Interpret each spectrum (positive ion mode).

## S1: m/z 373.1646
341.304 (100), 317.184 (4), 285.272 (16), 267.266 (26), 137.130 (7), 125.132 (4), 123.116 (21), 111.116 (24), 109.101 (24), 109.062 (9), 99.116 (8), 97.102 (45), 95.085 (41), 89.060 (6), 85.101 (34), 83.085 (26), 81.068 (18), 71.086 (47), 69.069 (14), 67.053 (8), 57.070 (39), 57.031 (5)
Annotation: Small ions: 123.116 C9H15+, 111.116 C8H15+, 109.101 C8H13+, 99.116 C7H15+, 97.102 C7H13+, 95.085 C7H11+, 89.060 C4H9O2+, 85.101 C6H13+, 83.085 C6H11+, 71.086 C5H11+, 69.069 C5H9+, 67.053 C5H7+, 57.070 C4H9+. RT = 13.4 min

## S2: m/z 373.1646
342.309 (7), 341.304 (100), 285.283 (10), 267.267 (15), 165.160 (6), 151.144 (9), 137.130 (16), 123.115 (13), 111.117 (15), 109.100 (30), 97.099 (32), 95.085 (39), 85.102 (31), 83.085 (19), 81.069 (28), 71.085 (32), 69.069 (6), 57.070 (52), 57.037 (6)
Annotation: Small ions: 111.117 C8H15+, 95.085 C7H11+, 85.102 C6H13+, 83.085 C6H11+, 71.085 C5H11+, 69.069 C5H9+, 57.070 C4H9+. RT = 13.5 min

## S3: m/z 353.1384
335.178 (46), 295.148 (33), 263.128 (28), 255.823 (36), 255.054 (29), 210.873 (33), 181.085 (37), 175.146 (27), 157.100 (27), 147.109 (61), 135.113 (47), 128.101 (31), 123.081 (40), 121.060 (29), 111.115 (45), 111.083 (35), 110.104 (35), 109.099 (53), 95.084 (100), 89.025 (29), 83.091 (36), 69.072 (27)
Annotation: Small ions: 157.100 C12H13+, 123.081 C8H11O+. RT = 13.5 min

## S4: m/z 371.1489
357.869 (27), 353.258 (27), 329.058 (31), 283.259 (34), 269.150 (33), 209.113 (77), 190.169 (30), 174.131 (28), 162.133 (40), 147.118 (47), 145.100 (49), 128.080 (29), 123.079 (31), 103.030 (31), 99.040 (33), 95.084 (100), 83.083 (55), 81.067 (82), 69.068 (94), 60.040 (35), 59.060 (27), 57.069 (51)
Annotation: Small ions: 145.100 C11H13+, 59.060 C2H7N2+. RT = 13.5 min

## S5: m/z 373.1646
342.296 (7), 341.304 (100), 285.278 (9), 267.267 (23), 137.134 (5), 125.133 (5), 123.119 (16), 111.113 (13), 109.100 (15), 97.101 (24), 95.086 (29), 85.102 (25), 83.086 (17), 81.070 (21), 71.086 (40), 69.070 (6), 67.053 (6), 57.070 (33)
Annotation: Small ions: 97.101 C7H13+, 95.086 C7H11+, 85.102 C6H13+, 83.086 C6H11+, 81.070 C6H9+, 71.086 C5H11+, 69.070 C5H9+, 67.053 C5H7+, 57.070 C4H9+. RT = 13.6 min

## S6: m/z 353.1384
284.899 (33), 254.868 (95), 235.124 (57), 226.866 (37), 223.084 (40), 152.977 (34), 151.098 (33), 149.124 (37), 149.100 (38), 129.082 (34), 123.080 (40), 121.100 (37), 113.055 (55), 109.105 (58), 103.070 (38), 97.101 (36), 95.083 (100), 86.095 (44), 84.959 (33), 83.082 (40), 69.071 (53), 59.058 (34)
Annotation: Small ions: 121.100 C9H13+, 97.101 C7H13+, 86.095 C5H12N+, 69.071 C5H9+. Possible markers: 86.095 (leucine or isoleucine immonium). RT = 13.6 min

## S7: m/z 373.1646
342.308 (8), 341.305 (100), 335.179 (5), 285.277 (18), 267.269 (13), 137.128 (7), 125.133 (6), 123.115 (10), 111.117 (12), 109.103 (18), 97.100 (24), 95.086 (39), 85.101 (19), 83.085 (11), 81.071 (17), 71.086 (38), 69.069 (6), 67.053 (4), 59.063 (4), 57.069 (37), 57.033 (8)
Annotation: Small ions: 111.117 C8H15+, 97.100 C7H13+, 95.086 C7H11+, 85.101 C6H13+, 83.085 C6H11+, 81.071 C6H9+, 71.086 C5H11+, 69.069 C5H9+, 57.033 C3H5O+. RT = 13.6 min

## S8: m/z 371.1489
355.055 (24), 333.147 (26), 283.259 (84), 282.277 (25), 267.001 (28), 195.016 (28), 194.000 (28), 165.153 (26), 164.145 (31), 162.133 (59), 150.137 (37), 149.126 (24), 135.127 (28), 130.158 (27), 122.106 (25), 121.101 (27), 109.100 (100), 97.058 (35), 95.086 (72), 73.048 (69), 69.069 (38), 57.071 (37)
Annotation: Ion formula probably C21H23O6+. Much of the strong signal is not assigned to this ion. RT = 13.7 min

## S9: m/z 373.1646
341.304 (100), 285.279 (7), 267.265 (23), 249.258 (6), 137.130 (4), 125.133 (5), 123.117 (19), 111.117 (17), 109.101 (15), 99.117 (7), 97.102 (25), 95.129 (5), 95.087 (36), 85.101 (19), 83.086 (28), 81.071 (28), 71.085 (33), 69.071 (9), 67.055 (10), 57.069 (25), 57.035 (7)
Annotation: Small ions: 125.133 C9H17+, 123.117 C9H15+, 111.117 C8H15+, 109.101 C8H13+, 99.117 C7H15+, 97.102 C7H13+, 85.101 C6H13+, 83.086 C6H11+, 71.085 C5H11+, 67.055 C5H7+, 57.069 C4H9+. RT = 13.7 min

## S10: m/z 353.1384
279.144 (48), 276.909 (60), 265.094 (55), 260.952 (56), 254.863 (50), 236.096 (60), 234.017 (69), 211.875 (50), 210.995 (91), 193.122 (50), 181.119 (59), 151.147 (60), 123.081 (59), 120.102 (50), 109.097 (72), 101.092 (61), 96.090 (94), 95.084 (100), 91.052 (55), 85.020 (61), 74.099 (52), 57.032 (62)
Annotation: Ion formula probably C21H21O5+. Much of the strong signal is not assigned to this ion. RT = 13.7 min

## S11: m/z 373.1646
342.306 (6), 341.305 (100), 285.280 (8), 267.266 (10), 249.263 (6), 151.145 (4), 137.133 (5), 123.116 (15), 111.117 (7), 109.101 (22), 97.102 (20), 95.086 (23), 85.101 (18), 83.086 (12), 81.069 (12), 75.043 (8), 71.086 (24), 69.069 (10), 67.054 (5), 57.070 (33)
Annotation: Small ions: 123.116 C9H15+, 111.117 C8H15+, 109.101 C8H13+, 85.101 C6H13+, 83.086 C6H11+, 75.043 C3H7O2+, 71.086 C5H11+, 67.054 C5H7+, 57.070 C4H9+. RT = 13.7 min

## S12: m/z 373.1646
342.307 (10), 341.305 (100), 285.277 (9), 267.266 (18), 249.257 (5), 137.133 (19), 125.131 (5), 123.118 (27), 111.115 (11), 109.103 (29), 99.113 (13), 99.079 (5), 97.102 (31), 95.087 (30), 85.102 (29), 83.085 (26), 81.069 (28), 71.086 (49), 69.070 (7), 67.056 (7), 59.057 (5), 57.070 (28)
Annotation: Small ions: 137.133 C10H17+, 97.102 C7H13+, 85.102 C6H13+, 83.085 C6H11+, 81.069 C6H9+, 71.086 C5H11+, 69.070 C5H9+, 57.070 C4H9+. RT = 13.8 min

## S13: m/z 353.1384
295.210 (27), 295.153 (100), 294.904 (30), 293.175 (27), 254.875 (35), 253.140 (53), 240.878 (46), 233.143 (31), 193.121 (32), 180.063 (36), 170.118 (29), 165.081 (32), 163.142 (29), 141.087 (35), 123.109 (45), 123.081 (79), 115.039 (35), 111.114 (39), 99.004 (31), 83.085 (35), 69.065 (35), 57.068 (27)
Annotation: Small ions: 170.118 C9H16NO2+, 115.039 C5H7O3+, 83.085 C6H11+. RT = 13.8 min

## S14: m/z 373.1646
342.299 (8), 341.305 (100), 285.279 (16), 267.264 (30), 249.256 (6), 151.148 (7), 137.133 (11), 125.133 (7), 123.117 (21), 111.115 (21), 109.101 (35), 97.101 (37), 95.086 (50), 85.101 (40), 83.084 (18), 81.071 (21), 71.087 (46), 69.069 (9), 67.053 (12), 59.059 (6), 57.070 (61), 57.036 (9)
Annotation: Small ions: 151.148 C11H19+, 137.133 C10H17+, 125.133 C9H17+, 123.117 C9H15+, 109.101 C8H13+, 97.101 C7H13+, 95.086 C7H11+, 85.101 C6H13+, 81.071 C6H9+, 69.069 C5H9+, 57.070 C4H9+. RT = 13.9 min

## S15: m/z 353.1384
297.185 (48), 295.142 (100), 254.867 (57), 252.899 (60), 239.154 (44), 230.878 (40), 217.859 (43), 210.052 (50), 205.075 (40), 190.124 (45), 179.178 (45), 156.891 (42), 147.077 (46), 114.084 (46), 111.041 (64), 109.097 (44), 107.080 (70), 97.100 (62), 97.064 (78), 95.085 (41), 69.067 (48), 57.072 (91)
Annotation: Ion formula probably C21H21O5+. Much of the strong signal is not assigned to this ion. RT = 13.9 min

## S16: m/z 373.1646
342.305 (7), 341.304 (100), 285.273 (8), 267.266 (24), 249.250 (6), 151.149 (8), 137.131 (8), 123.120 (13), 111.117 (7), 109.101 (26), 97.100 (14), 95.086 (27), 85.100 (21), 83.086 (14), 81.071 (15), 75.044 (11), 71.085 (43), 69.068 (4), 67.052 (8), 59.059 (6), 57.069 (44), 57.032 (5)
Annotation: Small ions: 151.149 C11H19+, 111.117 C8H15+, 109.101 C8H13+, 95.086 C7H11+, 85.100 C6H13+, 83.086 C6H11+, 75.044 C3H7O2+, 71.085 C5H11+, 57.069 C4H9+. RT = 13.9 min

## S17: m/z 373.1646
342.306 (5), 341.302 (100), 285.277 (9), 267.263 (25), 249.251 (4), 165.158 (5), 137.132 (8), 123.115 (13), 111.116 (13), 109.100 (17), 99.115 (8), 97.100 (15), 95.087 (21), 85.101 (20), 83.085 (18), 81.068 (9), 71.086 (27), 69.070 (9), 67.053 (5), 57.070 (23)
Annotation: Small ions: 137.132 C10H17+, 111.116 C8H15+, 109.100 C8H13+, 97.100 C7H13+, 85.101 C6H13+, 83.085 C6H11+, 71.086 C5H11+, 69.070 C5H9+, 67.053 C5H7+, 57.070 C4H9+. RT = 14.0 min

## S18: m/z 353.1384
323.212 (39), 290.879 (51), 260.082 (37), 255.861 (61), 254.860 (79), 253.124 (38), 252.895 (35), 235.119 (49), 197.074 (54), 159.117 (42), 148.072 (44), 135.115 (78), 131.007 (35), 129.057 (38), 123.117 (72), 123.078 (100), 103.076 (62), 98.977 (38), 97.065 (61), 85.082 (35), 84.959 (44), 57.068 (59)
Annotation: Small ions: 159.117 C12H15+, 123.117 C9H15+, 97.065 C6H9O+. RT = 14.0 min

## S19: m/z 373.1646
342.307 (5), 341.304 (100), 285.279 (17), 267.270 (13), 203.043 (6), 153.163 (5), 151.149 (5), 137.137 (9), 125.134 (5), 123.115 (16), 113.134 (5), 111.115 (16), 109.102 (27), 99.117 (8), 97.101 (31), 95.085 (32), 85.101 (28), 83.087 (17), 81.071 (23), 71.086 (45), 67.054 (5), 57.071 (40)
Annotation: Small ions: 153.163 C11H21+, 99.117 C7H15+, 97.101 C7H13+, 95.085 C7H11+, 85.101 C6H13+, 71.086 C5H11+. RT = 14.0 min

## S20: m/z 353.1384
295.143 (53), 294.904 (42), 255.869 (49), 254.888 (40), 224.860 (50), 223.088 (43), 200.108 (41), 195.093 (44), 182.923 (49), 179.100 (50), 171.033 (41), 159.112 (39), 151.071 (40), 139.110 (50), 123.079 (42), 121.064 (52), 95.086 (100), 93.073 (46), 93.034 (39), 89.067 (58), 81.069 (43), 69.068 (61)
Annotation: Ion formula probably C21H21O5+. Much of the strong signal is not assigned to this ion. RT = 14.1 min

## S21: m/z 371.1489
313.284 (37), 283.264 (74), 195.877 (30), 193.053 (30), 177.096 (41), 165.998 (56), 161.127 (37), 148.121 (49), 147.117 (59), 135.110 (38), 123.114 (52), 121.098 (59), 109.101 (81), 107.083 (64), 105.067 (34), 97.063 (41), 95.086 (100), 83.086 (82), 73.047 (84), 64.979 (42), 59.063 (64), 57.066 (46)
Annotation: Small ions: 147.117 C11H15+, 109.101 C8H13+, 95.086 C7H11+, 83.086 C6H11+. RT = 14.1 min

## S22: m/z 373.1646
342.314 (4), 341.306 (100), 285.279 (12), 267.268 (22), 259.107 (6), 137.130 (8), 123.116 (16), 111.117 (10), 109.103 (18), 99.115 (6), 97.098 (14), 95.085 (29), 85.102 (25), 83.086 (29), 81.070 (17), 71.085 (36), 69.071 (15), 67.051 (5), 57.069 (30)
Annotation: Small ions: 123.116 C9H15+, 111.117 C8H15+, 95.085 C7H11+, 83.086 C6H11+, 81.070 C6H9+, 71.085 C5H11+, 69.071 C5H9+, 57.069 C4H9+. RT = 14.1 min

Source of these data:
Organism: Homo sapiens
Acquired on: 6520 Quadrupole Time-of-Flight LC/MS
Study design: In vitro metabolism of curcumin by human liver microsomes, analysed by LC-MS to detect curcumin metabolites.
Preparation in this study: Curcumin incubated with human liver microsomes in vitro; analysed by LC-QTOF MS on an Agilent 6520.
Material: human liver microsomes
Setting: in vitro incubation
Treatment: curcumin
Dataset: curcumin metabolite by human liver microsomes in vitro
